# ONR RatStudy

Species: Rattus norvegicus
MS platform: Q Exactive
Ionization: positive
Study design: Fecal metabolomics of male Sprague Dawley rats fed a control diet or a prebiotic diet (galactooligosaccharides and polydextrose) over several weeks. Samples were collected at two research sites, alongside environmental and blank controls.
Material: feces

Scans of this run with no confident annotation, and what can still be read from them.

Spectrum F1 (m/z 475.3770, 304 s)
+++, > 50 %: 81.070 [C6H9+]	95.086 [C7H11+]	109.101 [C8H13+]	149.096 [C10H13O+] | ++, 15–50 %: 69.070 [C5H9+]	107.086 [C8H11+]	119.086 [C9H11+]	121.101	123.117 [C9H15+]	133.101 [C10H13+]	135.117 [C10H15+]	147.117 [C11H15+]	165.091 [C10H13O2+]	475.382 [C30H51O4+ (precursor)]
Annotation: C30H51O4+; most likely C30H50O4 as [M+H]+. No structure assigned.

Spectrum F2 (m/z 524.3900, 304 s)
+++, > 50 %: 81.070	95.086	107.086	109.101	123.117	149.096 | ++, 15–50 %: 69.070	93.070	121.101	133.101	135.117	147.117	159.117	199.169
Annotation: Formula candidates: C37H50NO+ (92% of fragment height); C34H54NOS+ (96% of fragment height). Small ions: 159.117 C12H15+, 147.117 C11H15+, 135.117 C10H15+, 133.101 C10H13+, 123.117 C9H15+, 109.101 C8H13+, 107.086 C8H11+, 95.086 C7H11+, 93.070 C7H9+, 81.070 C6H9+, 69.070 C5H9+.

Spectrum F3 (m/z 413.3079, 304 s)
+++, > 50 %: 81.070 [C6H9+]	93.070 [C7H9+]	95.086 [C7H11+]	107.086 [C8H11+]	109.101 [C8H13+]	121.101	133.101 [C10H13+]	135.117 [C10H15+]	147.117 [C11H15+]	159.117 [C12H15+]	161.133 [C12H17+]	215.180 [C16H23+]	255.211 [C19H27+]	413.307 [C27H41O3+ (precursor)]
Annotation: Tentative composition C27H41O3+. A better scan would help confirm this.

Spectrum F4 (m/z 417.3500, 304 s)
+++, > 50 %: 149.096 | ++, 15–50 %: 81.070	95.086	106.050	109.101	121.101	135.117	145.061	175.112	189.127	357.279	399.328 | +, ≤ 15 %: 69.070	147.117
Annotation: Small ions: 147.117 C11H15+, 135.117 C10H15+, 109.101 C8H13+, 106.050 C3H8NO3+, 95.086 C7H11+, 81.070 C6H9+, 69.070 C5H9+.

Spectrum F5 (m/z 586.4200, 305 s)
+++, > 50 %: 199.169 [C12H23O2+] | ++, 15–50 %: 89.060 [C4H9O2+] | +, ≤ 15 %: 67.055 [C5H7+]	75.044 [C3H7O2+]	81.070 [C6H9+]	93.055 [C3H9O3+]	93.070 [C7H9+]	95.086 [C7H11+]	99.081 [C6H11O+]	107.086 [C8H11+]	133.086 [C6H13O3+]	187.112 [C13H15O+]	200.173	315.195 [C20H27O3+]
Annotation: Tentative composition C28H60NO11+. A better scan would help confirm this.

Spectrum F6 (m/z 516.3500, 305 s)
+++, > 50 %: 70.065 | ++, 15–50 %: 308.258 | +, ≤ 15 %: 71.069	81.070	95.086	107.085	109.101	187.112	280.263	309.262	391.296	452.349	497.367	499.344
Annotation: Small ions: 109.101 C8H13+, 95.086 C7H11+, 81.070 C6H9+, 70.065 C4H8N+. Often a marker: 70.065 (proline immonium); isomers are possible.

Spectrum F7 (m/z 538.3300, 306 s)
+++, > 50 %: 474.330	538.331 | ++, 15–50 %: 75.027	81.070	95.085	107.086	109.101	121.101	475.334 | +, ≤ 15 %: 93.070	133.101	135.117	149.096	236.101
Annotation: Small ions: 135.117 C10H15+, 133.101 C10H13+, 109.101 C8H13+, 107.086 C8H11+, 95.085 C7H11+, 93.070 C7H9+, 81.070 C6H9+.

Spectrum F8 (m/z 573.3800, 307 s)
+++, > 50 %: 59.050	67.055	81.070	89.060	95.085	107.086	109.101	133.086	165.091	183.101	187.112 | ++, 15–50 %: 69.070	121.101	133.101
Annotation: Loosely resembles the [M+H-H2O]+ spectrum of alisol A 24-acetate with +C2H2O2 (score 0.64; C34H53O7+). Formula candidates: C34H53O7+ (100% of fragment height). Small ions: 133.101 C10H13+, 109.101 C8H13+, 107.086 C8H11+, 95.085 C7H11+, 89.060 C4H9O2+, 81.070 C6H9+, 69.070 C5H9+, 67.055 C5H7+, 59.050 C3H7O+. Often a marker: 89.060 (polyethylene glycol unit); isomers are possible.

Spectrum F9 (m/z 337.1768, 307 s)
+++, > 50 %: 337.177 [C20H26NaO3+ (precursor)] | ++, 15–50 %: 149.096 [C10H13O+] | +, ≤ 15 %: 81.070 [C6H9+]	93.070 [C7H9+]	95.086 [C7H11+]	107.086 [C8H11+]	109.101 [C8H13+]	121.101	133.101 [C10H13+]	135.117 [C10H15+]	137.060 [C8H9O2+]	138.063	188.111	301.216
Annotation: [M+Na]+ of C20H26O3; a weak lead is 4-Oxoretinoic acid, CC(C=CC1=C(C)C(=O)CCC1(C)C)=CC=CC(C)=CC(=O)O or something close to it. A better scan would help confirm this.
Structure candidates for C20H26O3 [M+Na]+, most likely first: 4-Oxoretinoic acid, CC(C=CC1=C(C)C(=O)CCC1(C)C)=CC=CC(C)=CC(=O)O (0.28) | CC(C)C1=C2C3CC=C(C=O)CC(=O)C3(C)CCC2(C=O)CC1 (0.04) | Momilactone A, C=CC1(C)CCC2C(=CC3OC(=O)C4(C)C(=O)CCC2(C)C34)C1 (0.04) | DACP analog of retinoic acid, CC(=O)C1=C(C=CC(C)=CC=CC(C)=CC(=O)O)C(C)(C)CC1 (0.03) | other (0.61)

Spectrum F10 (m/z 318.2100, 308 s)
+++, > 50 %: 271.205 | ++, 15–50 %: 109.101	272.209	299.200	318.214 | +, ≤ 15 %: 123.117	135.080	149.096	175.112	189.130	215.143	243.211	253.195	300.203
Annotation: Small ions: 123.117 C9H15+, 109.101 C8H13+.

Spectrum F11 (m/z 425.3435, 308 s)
+++, > 50 %: 149.096 [C10H13O+] | ++, 15–50 %: 189.127 [C13H17O+] | +, ≤ 15 %: 81.070 [C6H9+]	93.070 [C7H9+]	95.085 [C7H11+]	107.085 [C8H11+]	109.101 [C8H13+]	121.101	123.117 [C9H15+]	150.099	151.112 [C10H15O+]	161.096 [C11H13O+]	165.091 [C10H13O2+]	425.342 [C29H45O2+ (precursor)]
Annotation: [M+H]+ of C29H44O2; a weak lead is alpha-Tocotrienol, CC(C)=CCCC(C)=CCCC(C)=CCCC1(C)CCc2c(C)c(O)c(C)c(C)c2O1 or something close to it. Class: Prenol lipids.
Structure candidates for C29H44O2 [M+H]+, most likely first: alpha-Tocotrienol, CC(C)=CCCC(C)=CCCC(C)=CCCC1(C)CCc2c(C)c(O)c(C)c(C)c2O1 (0.31) | CC(=CCCC(C)=CCCC(C)=CCCC1(C)CCc2c(C)cc(C)c(C)c2O1)CO (in silico) (0.06) | CC(C)C1=C2C3CCC4C(C)(CCC5C(C)(C)CCCC54C)C3CCC2(C=O)CC1=O (0.03) | other (0.60)

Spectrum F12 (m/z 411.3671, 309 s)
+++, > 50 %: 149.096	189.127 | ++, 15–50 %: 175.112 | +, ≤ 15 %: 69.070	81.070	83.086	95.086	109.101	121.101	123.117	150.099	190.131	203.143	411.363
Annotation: Small ions: 109.101 C8H13+, 95.086 C7H11+, 83.086 C6H11+, 81.070 C6H9+, 69.070 C5H9+.

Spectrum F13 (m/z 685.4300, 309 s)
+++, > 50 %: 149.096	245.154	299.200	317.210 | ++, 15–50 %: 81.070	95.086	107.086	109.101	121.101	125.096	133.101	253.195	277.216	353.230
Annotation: Formula candidates: C40H61O9+ (100% of fragment height). Small ions: 133.101 C10H13+, 109.101 C8H13+, 107.086 C8H11+, 95.086 C7H11+, 81.070 C6H9+.

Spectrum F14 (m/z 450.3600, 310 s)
+++, > 50 %: 397.310 [C27H41O2+] | ++, 15–50 %: 81.070 [C6H9+]	89.060	95.086 [C7H11+]	107.086 [C8H11+]	109.101 [C8H13+]	121.101	123.117 [C9H15+]	135.117 [C10H15+]	147.117 [C11H15+]	149.133 [C11H17+]	175.112 [C12H15O+]	201.164 [C15H21+]	398.313
Annotation: Tentative composition C27H48NO4+. Class: Steroids and steroid derivatives. A better scan would help confirm this.

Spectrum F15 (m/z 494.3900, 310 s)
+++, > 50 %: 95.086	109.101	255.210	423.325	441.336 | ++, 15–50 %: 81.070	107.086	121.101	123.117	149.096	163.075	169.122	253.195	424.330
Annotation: Small ions: 123.117 C9H15+, 109.101 C8H13+, 107.086 C8H11+, 95.086 C7H11+, 81.070 C6H9+.

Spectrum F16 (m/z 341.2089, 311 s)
+++, > 50 %: 323.198 [C20H28NaO2+] | ++, 15–50 %: 81.070 [C6H9+]	95.086 [C7H11+]	324.201	341.210 [C20H30NaO3+ (precursor)] | +, ≤ 15 %: 69.070 [C5H9+]	83.086 [C6H11+]	93.070 [C7H9+]	107.085 [C8H11+]	109.101 [C8H13+]	121.101	133.101 [C10H13+]	135.117 [C10H15+]	173.132 [C13H17+]
Annotation: C20H30NaO3+; most likely C20H30O3 as [M+Na]+. No structure assigned. A better scan would help confirm this.
Structure candidates for C20H30O3 [M+Na]+, most likely first: 12-Hydroxyabietic acid, CC(C)C1=CC2=CCC3C(C)(C(=O)O)CCCC3(C)C2CC1O (0.05) | (Ent-7alpha)-7-Hydroxy-8(14),15-pimaradien-19-oic acid, C=CC1(C)C=C2C(O)CC3C(C)(C(=O)O)CCCC3(C)C2CC1 (0.05) | other (0.90)

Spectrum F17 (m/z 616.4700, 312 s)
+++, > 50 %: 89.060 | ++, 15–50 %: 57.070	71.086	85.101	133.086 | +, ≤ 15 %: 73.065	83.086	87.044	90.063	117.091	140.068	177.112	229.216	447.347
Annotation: Small ions: 89.060 C4H9O2+, 87.044 C4H7O2+, 85.101 C6H13+, 71.086 C5H11+, 57.070 C4H9+. Often a marker: 89.060 (polyethylene glycol unit); isomers are possible.

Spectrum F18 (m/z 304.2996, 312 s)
+++, > 50 %: 91.054 [C7H7+]	304.299 [C21H38N+ (precursor)] | ++, 15–50 %: 58.066 [C3H8N+]	123.117 [C9H15+]	212.237 [C14H30N+] | +, ≤ 15 %: 81.070 [C6H9+]	93.070 [C7H9+]	95.086 [C7H11+]	107.086 [C8H11+]	109.101 [C8H13+]	121.101	135.117 [C10H15+]	149.133 [C11H17+]	180.102
Annotation: Tentative composition C21H38N+. A better scan would help confirm this.
Structure candidates, most likely first: Benzododecinium, CCCCCCCCCCCC[N+](C)(C)Cc1ccccc1 as [M]+ (0.08) | CCC1CCC2C3CCC4CC(N)CCC4(C)C3CCC12C as [M+H]+ (0.03) | other (0.89)

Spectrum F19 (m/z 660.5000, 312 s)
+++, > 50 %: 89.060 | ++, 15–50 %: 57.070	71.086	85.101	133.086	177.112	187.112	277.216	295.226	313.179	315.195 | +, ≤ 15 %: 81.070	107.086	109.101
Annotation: Small ions: 109.101 C8H13+, 107.086 C8H11+, 89.060 C4H9O2+, 85.101 C6H13+, 81.070 C6H9+, 71.086 C5H11+, 57.070 C4H9+. Often a marker: 89.060 (polyethylene glycol unit); isomers are possible.

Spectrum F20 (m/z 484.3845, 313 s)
+++, > 50 %: 89.060 [C4H9O2+] | ++, 15–50 %: 57.070 [C4H9+]	71.086 [C5H11+]	85.101 [C6H13+]	133.086 [C6H13O3+] | +, ≤ 15 %: 73.065 [C4H9O+]	83.086	90.063	117.091 [C6H13O2+]	177.112 [C8H17O4+]	229.216 [C14H29O2+]	273.242	327.201 [C14H31O8+]	467.358 [C24H51O8+]
Annotation: [M+NH4]+ of C24H50O8; a weak lead is CCCCCCCCCCOCCOCCOCCOCCOCCOCCOCCO or something close to it.
Structure candidates for C24H50O8 [M+NH4]+, most likely first: CCCCCCCCCCOCCOCCOCCOCCOCCOCCOCCO (0.68) | other (0.32)

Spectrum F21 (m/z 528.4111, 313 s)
+++, > 50 %: 89.060 [C4H9O2+] | ++, 15–50 %: 57.070 [C4H9+]	71.086 [C5H11+]	85.101 [C6H13+]	133.086 [C6H13O3+] | +, ≤ 15 %: 73.065 [C4H9O+]	83.086 [C6H11+]	87.044 [C4H7O2+]	90.063	117.091 [C6H13O2+]	177.112 [C8H17O4+]	229.216 [C14H29O2+]	273.243	511.391
Annotation: Likely CCCCCCCCCCOCCOCCOCCOCCOCCOCCOCCOCCO or a close isomer (C26H54O9, [M+NH4]+). Class: Organooxygen compounds.
Structure candidates for C26H54O9 [M+NH4]+, most likely first: CCCCCCCCCCOCCOCCOCCOCCOCCOCCOCCOCCO (0.71) | other (0.29)

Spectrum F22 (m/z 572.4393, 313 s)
+++, > 50 %: 89.060 [C4H9O2+] | ++, 15–50 %: 57.070 [C4H9+]	71.086 [C5H11+]	85.101 [C6H13+]	133.086 [C6H13O3+] | +, ≤ 15 %: 73.065 [C4H9O+]	81.070 [C6H9+]	87.044 [C4H7O2+]	95.086 [C7H11+]	109.101 [C8H13+]	117.091 [C6H13O2+]	177.112 [C8H17O4+]	183.102 [C10H15O3+]	447.346
Annotation: [M+NH4]+ of C28H58O10; a weak lead is CCCCCCCCCCOCCOCCOCCOCCOCCOCCOCCOCCOCCO or something close to it. Class: Organooxygen compounds.
Structure candidates for C28H58O10 [M+NH4]+, most likely first: CCCCCCCCCCOCCOCCOCCOCCOCCOCCOCCOCCOCCO (0.51) | CC(C)CCCCCCCOCCOCCOCCOCCOCCOCCOCCOCCOCCO (0.04) | other (0.45)

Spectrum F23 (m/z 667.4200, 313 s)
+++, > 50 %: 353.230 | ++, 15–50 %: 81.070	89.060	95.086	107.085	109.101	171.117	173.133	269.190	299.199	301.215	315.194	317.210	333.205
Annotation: Formula candidates: C40H59O8+ (100% of fragment height). Small ions: 173.133 C13H17+, 171.117 C13H15+, 109.101 C8H13+, 107.085 C8H11+, 95.086 C7H11+, 89.060 C4H9O2+, 81.070 C6H9+. Often a marker: 89.060 (polyethylene glycol unit); isomers are possible.

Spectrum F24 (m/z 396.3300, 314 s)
+++, > 50 %: 89.060 [C4H9O2+] | ++, 15–50 %: 57.070 [C4H9+]	71.086 [C5H11+]	85.101 [C6H13+]	133.086 [C6H13O3+]	379.305 [C20H43O6+] | +, ≤ 15 %: 81.070 [C6H9+]	95.086 [C7H11+]	135.080 [C9H11O+]	165.091 [C10H13O2+]	177.112 [C8H17O4+]	229.216	239.149 [C10H23O6+]	380.309
Annotation: [M+NH4]+ of C20H42O6; a weak lead is 2-[2-[2-[2-(2-decoxyethoxy)ethoxy]ethoxy]ethoxy]ethanol, CCCCCCCCCCOCCOCCOCCOCCOCCO or something close to it.
Structure candidates for C20H42O6 [M+NH4]+, most likely first: 2-[2-[2-[2-(2-decoxyethoxy)ethoxy]ethoxy]ethoxy]ethanol, CCCCCCCCCCOCCOCCOCCOCCOCCO (0.51) | CCCCC(C)CCCCOCCOCCOCCOCCOCCO (0.06) | CCCCCCC(C)CCOCCOCCOCCOCCOCCO (0.05) | CC(C)CCCCCCCOCCOCCOCCOCCOCCO (0.04) | CCCCCC(C)CCCOCCOCCOCCOCCOCCO (0.04) | other (0.30)

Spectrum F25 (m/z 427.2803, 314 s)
+++, > 50 %: 149.096 [C10H13O+]	427.282 [C25H40NaO4+ (precursor)] | ++, 15–50 %: 189.127 [C13H17O+] | +, ≤ 15 %: 69.070 [C5H9+]	81.070 [C6H9+]	95.086 [C7H11+]	107.086 [C8H11+]	109.101 [C8H13+]	121.101	123.117 [C9H15+]	135.117 [C10H15+]	150.100	165.091 [C10H13O2+]	301.215
Annotation: C25H40NaO4+; most likely C25H40O4 as [M+Na]+. No structure assigned.

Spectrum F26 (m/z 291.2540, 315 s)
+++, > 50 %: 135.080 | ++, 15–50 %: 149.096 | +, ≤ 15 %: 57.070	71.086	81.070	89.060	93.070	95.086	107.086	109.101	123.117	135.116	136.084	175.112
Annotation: Ion formula C16H35O4+; adduct and structure open.

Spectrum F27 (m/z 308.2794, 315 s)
+++, > 50 %: 67.055 [C5H7+]	69.070 [C5H9+]	71.086 [C5H11+]	81.070 [C6H9+]	89.060	93.070 [C7H9+]	95.086 [C7H11+]	107.086 [C8H11+]	109.101 [C8H13+]	121.101	151.097 [C6H15O4+]	277.216 | ++, 15–50 %: 83.086 [C6H11+]	135.117 [C10H15+]
Annotation: C16H38NO4+; most likely C16H34O4 as [M+NH4]+. No structure assigned. A better scan would help confirm this.
Structure candidates for C16H34O4 [M+NH4]+, most likely first: 2-[2-(2-decoxyethoxy)ethoxy]ethanol, CCCCCCCCCCOCCOCCOCCO (0.34) | 2-[2-[2-(7-methylnonoxy)ethoxy]ethoxy]ethanol, CCC(C)CCCCCCOCCOCCOCCO (0.03) | 2-[2-[2-(8-methylnonoxy)ethoxy]ethoxy]ethanol, CC(C)CCCCCCCOCCOCCOCCO (0.03) | other (0.60)

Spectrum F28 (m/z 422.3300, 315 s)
+++, > 50 %: 309.257 [C23H33+]	355.263 [C24H35O2+]	373.274 [C24H37O3+]	405.300 [C25H41O4+] | ++, 15–50 %: 81.070 [C6H9+]	95.086 [C7H11+]	107.086 [C8H11+]	109.101 [C8H13+]	121.101	145.101 [C11H13+]	147.117 [C11H15+]	310.260	337.252 [C24H33O+]	369.279 [C25H37O2+]
Annotation: Likely methyl (3alpha)-3-hydroxy-12-oxocholan-24-oate, COC(=O)CCC(C)C1CCC2C3CCC4CC(O)CCC4(C)C3CC(=O)C12C or a close isomer (C25H40O4, [M+NH4]+). Class: Steroids and steroid derivatives.
Structure candidates for C25H40O4 [M+NH4]+, most likely first: methyl (3alpha)-3-hydroxy-12-oxocholan-24-oate, COC(=O)CCC(C)C1CCC2C3CCC4CC(O)CCC4(C)C3CC(=O)C12C (0.35) | COC1CCC2(C)C(CCC3C2CC(=O)C2(C)C(C(C)CCC(=O)O)CCC32)C1 (0.09) | COC(=O)CCC(C)C1CCC2C3CCC4CCCCC4(C)C3C(O)C(=O)C12C (0.03) | other (0.53)

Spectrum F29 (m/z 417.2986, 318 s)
+++, > 50 %: 165.091 [C10H13O2+] | ++, 15–50 %: 205.122 [C13H17O2+] | +, ≤ 15 %: 81.070 [C6H9+]	95.086 [C7H11+]	107.085 [C8H11+]	109.101 [C8H13+]	121.101	135.117 [C10H15+]	149.096 [C10H13O+]	166.094	177.091 [C11H13O2+]	191.107 [C12H15O2+]	357.279 [C24H37O2+]	417.301 [C26H41O4+ (precursor)]
Annotation: C26H41O4+; most likely C26H40O4 as [M+H]+. No structure assigned.
